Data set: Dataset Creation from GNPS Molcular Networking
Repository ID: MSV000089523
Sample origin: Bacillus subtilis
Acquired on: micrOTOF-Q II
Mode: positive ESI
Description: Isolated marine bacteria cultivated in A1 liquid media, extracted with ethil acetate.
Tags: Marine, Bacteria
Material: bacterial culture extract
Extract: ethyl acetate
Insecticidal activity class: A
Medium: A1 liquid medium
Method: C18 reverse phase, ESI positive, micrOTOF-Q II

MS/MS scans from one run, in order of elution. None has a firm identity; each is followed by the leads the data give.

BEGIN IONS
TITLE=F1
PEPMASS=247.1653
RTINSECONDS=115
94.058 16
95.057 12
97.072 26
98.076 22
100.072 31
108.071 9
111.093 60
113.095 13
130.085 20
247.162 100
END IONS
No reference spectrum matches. No formula scored well.

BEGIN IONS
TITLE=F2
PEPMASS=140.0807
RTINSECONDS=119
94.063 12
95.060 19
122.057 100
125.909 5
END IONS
Ion formula probably C6H10N3O+. A better scan would help confirm this. Much of the strong signal is not assigned to this ion.

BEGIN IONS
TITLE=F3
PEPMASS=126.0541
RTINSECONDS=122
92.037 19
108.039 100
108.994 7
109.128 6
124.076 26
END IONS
Ion formula probably C6H8NO2+. A better scan would help confirm this. Much of the strong signal is not assigned to this ion.

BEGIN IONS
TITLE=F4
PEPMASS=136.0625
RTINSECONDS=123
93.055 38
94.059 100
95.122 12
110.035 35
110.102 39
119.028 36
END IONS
Ion formula probably C5H6N5+. A better scan would help confirm this. Much of the strong signal is not assigned to this ion.

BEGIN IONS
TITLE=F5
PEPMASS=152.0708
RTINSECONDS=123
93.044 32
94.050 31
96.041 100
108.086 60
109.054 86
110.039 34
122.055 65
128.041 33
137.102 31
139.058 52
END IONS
Ion formula probably C8H10NO2+. Much of the strong signal is not assigned to this ion.

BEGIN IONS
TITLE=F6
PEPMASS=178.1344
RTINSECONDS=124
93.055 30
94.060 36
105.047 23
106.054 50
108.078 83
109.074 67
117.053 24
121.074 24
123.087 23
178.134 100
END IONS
Likely formula C10H15N3 ([M+H]+, ion C10H16N3+). Much of the strong signal is not assigned to this ion.

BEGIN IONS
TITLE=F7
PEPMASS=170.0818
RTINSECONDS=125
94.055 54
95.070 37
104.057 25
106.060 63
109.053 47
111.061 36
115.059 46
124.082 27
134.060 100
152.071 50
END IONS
Composition C8H12NO3+; not identified further.

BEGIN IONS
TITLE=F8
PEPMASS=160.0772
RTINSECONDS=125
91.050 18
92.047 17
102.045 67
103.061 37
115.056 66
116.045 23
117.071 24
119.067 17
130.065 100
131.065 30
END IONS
Ion formula probably C10H10NO+. A better scan would help confirm this. Much of the strong signal is not assigned to this ion.

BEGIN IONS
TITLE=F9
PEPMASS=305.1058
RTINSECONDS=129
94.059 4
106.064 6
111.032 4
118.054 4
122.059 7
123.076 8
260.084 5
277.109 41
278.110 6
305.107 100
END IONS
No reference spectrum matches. No formula scored well. Precursor loses CO to 277.109, CH3NO to 260.084.

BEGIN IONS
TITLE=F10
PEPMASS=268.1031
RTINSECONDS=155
94.038 3
119.033 24
136.061 100 C5H6N5+ protonated adenine
137.057 13 C3H9N2O4+ loss of C7H5N3
268.100 12 precursor
END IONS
[M+H]+ of C10H13N5O4, probably Adenosine, Nc1ncnc2c1ncn2C1OC(CO)C(O)C1O. (p = 0.77).
Chance of each structure for C10H13N5O4 [M+H]+: Adenosine, Nc1ncnc2c1ncn2C1OC(CO)C(O)C1O 77%; something else 23%

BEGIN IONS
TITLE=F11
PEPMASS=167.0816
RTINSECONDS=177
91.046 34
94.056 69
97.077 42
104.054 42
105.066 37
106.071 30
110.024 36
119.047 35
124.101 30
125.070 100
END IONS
Ion formula probably C8H11N2O2+. Much of the strong signal is not assigned to this ion.

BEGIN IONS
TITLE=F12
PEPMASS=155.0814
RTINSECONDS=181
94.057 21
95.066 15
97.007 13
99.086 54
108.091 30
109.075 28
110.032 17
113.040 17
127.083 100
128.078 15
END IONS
Composition C7H11N2O2+; not identified further. A better scan would help confirm this. Much of the strong signal is not assigned to this ion.

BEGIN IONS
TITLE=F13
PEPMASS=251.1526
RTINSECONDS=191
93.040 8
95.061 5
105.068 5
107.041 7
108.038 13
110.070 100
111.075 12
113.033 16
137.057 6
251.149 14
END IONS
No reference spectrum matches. No formula scored well. Low-mass fragments fit 95.061 C5H7N2+.

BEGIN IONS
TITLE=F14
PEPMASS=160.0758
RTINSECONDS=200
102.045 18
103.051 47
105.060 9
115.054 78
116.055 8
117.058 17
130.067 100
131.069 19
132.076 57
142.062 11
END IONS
Ion formula probably C10H10NO+. A better scan would help confirm this.

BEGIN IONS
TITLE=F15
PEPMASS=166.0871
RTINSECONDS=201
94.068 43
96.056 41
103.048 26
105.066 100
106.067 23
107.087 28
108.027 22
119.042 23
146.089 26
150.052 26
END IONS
Ion formula probably C9H12NO2+. Much of the strong signal is not assigned to this ion.

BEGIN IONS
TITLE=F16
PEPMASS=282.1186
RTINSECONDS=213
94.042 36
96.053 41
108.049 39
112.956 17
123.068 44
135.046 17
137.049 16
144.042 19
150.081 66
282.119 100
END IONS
Ion formula probably C11H16N5O4+.

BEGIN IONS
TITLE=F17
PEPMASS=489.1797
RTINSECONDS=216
108.043 2
125.069 100 C6H9N2O+
126.065 3
153.102 8 C8H13N2O+
181.098 45
182.097 4
245.094 12
248.076 2
267.073 6
269.062 3
END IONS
Ion formula probably C20H33N4O6S2+. (p = 0.81).
Chance of each structure for C10H16N2O3S [2M+H]+: Cyclo(L-Pro-OMet), C[S+]([O-])CCC1NC(=O)C2CCCN2C1=O 30%; something else 70%

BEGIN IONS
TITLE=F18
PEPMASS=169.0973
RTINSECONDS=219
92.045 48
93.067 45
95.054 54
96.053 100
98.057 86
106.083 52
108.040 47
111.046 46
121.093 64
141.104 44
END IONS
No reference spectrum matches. No formula scored well. Precursor loses CH4S to 121.093.

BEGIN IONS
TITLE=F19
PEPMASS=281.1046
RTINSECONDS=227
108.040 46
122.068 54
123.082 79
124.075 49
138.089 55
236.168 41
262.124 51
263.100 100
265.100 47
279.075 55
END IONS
Ion formula probably C12H17N4O2S+. A better scan would help confirm this.

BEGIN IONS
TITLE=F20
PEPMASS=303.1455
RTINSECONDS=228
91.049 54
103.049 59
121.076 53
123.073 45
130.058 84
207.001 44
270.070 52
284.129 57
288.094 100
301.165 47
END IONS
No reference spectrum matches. No formula scored well.

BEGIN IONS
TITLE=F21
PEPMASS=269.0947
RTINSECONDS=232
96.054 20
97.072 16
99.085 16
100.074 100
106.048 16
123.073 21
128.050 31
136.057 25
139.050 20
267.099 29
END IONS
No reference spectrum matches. No formula scored well. Low-mass fragments fit 106.048 C3H8NO3+.

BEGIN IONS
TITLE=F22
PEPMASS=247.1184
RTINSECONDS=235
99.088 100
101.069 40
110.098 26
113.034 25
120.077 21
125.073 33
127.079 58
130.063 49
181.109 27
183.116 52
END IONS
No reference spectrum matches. No formula scored well. Low-mass fragments fit 101.069 C4H9N2O+.

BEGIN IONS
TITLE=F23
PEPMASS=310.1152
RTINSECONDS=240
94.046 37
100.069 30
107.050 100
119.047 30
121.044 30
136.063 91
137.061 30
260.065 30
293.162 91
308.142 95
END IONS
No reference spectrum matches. No formula scored well.

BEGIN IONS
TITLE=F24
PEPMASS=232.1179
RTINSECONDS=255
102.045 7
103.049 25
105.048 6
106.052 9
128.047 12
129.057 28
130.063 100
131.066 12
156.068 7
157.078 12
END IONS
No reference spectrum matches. Ranked ion formulas (unconfirmed): C10H18NO5+ (38% of fragment height); C14H18NS+ (39% of fragment height).

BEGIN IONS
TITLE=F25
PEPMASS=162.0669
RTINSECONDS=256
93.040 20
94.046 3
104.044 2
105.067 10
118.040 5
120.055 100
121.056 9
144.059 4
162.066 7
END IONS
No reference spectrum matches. Ranked ion formulas (unconfirmed): C8H8N3O+ (38% of fragment height). Precursor loses C2H2O to 120.055.

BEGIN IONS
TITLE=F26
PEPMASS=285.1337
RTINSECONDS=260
93.039 8
103.054 11 C8H7+ loss of C7H10N4O2
110.070 56 C5H8N3+ loss of C10H9NO2
111.073 5
120.079 22 C8H10N+ loss of C7H7N3O2
130.064 29 C9H8N+ loss of C6H9N3O2
257.143 9
267.098 5
268.103 8
285.136 100 precursor
END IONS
Ion formula probably C15H17N4O2+. Likely class: Carboxylic acids and derivatives. (p = 0.86).
Chance of each structure: Phe-his, NC(Cc1ccccc1)C(=O)NC(Cc1cnc[nH]1)C(=O)O as [M+H-H2O]+ 30%; CYCLO(-HIS-PHE), O=C1NC(Cc2cnc[nH]2)C(=O)NC1Cc1ccccc1 as [M+H]+ 30%; something else 40%

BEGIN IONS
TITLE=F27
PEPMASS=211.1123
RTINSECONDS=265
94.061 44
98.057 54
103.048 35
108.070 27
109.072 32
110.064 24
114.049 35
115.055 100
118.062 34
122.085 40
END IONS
Ion formula probably C15H15O+. This ion alone may not settle the call. Much of the strong signal is not assigned to this ion.

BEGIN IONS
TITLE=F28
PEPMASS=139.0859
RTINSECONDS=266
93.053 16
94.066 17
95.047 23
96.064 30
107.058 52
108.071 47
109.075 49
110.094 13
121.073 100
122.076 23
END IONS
Composition C7H11N2O+; not identified further. A better scan would help confirm this.

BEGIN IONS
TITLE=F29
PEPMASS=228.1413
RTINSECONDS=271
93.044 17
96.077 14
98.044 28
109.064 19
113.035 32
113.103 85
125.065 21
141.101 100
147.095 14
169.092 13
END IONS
Ion formula probably C15H18NO+. A better scan would help confirm this. Much of the strong signal is not assigned to this ion.

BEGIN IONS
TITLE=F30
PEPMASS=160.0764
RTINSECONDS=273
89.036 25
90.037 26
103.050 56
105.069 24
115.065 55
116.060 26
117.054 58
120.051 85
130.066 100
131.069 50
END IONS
Ion formula probably C10H10NO+. Much of the strong signal is not assigned to this ion.

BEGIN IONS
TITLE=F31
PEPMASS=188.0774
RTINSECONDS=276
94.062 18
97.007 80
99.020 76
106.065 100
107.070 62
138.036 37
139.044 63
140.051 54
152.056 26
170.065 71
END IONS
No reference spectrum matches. No formula scored well. Precursor loses H2O to 170.065, 2 H2O to 152.056.

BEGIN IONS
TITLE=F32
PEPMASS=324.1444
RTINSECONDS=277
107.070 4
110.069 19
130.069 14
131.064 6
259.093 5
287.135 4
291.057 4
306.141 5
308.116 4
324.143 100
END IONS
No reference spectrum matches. No formula scored well.

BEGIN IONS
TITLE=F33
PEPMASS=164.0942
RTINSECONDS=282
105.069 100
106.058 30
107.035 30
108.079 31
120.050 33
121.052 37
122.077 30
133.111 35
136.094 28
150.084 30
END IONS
Ion formula probably C7H10N5+. A better scan would help confirm this. Much of the strong signal is not assigned to this ion.

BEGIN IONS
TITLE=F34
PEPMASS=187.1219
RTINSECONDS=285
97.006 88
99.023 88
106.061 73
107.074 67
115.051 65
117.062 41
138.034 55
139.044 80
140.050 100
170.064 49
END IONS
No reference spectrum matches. No formula scored well.
